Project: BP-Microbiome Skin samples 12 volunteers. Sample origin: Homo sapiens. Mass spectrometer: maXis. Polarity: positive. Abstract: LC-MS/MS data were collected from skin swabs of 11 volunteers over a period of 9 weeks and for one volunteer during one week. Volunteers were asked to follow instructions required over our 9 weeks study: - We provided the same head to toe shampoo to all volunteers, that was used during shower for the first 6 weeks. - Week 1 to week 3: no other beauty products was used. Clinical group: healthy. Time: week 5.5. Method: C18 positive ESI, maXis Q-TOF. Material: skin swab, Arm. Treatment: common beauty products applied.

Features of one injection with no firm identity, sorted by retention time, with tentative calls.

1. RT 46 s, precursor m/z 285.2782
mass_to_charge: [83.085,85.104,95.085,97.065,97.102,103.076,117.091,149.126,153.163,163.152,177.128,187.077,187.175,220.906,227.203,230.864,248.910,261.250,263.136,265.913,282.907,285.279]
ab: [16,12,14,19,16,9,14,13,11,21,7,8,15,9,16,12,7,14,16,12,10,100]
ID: Best ion formula, uncertain: C18H37O2+. This scan alone may not settle the call.

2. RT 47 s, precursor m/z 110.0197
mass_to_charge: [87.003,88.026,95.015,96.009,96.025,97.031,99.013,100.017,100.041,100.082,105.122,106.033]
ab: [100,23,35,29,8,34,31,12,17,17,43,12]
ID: Formula: undetermined. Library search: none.

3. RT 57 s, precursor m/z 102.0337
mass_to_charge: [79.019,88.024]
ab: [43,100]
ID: Best ion formula, uncertain: C7H4N+. Possibly formed in the source. Some main peaks are unassigned, so the spectrum may be mixed.

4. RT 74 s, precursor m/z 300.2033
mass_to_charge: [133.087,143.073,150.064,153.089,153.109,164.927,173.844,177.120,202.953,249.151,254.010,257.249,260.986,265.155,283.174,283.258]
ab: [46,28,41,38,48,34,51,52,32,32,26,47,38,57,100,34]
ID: Best ion formula, uncertain: C12H30NO7+. This spectrum alone may not be enough to confirm it. Some main peaks are unassigned, so the spectrum may be mixed.

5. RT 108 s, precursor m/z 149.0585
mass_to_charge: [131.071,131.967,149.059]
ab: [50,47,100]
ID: Best ion formula, uncertain: C9H9O2+. Possibly formed in the source.

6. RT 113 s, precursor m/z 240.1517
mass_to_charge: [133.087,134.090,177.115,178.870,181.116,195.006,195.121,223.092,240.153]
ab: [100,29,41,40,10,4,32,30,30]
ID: The ion is C10H23O6+. What was isolated is the M+1 isotope of that ion.

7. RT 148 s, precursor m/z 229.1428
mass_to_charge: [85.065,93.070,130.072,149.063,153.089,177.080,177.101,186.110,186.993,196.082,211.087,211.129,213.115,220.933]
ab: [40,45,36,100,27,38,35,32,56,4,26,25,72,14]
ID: Best ion formula, uncertain: C12H21O4+. This scan alone may not settle the call. Some main peaks are unassigned, so the spectrum may be mixed.

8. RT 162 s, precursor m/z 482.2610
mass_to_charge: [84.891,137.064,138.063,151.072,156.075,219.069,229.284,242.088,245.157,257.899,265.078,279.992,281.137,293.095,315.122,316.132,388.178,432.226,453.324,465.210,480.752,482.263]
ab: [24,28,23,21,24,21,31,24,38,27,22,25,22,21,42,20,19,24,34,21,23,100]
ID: Best ion formula, uncertain: C21H40NO11+. This spectrum alone may not be enough to confirm it.

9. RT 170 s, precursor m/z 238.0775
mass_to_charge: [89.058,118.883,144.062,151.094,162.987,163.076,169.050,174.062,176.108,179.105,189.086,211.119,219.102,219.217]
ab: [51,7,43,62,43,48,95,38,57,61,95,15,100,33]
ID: Neutral losses: CH2O2 + H2O to 174.062. By mass alone: 89.058 C4H9O2+. Formula: undetermined. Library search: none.

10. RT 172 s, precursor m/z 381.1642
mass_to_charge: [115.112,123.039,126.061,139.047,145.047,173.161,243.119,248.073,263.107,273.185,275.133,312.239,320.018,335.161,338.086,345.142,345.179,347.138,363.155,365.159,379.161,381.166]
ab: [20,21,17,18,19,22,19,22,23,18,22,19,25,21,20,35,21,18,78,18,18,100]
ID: Neutral losses: H2O to 363.155, 2 H2O to 345.142. Formula: undetermined. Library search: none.

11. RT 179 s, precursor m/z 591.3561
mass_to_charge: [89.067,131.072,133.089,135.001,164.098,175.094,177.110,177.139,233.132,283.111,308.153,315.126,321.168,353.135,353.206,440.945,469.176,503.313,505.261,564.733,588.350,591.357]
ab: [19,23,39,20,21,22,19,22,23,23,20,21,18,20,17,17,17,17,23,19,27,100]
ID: The ion is C26H55O14+. This scan alone may not settle the call. Some main peaks are unassigned, so the spectrum may be mixed.

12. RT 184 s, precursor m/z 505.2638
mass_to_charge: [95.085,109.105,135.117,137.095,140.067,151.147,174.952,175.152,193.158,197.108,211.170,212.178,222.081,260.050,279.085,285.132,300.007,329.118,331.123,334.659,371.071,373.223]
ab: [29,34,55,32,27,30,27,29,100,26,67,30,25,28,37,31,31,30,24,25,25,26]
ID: The ion is C24H41O11+.

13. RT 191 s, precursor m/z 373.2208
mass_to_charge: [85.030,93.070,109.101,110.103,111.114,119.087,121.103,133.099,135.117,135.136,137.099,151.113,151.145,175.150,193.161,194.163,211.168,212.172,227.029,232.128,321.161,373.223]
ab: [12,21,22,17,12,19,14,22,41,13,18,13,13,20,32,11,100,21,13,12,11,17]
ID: Likely formula C19H32O7 ([M+H]+, ion C19H33O7+).

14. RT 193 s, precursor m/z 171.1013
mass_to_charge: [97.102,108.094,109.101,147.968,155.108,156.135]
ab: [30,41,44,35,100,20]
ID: Best ion formula, uncertain: C9H15O3+.

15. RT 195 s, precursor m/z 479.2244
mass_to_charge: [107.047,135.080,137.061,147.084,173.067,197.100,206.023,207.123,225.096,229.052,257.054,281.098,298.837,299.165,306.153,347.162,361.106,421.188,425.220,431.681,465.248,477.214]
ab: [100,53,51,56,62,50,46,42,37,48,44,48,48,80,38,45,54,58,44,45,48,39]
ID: Best ion formula, uncertain: C25H35O9+. This scan alone may not settle the call. Some main peaks are unassigned, so the spectrum may be mixed.
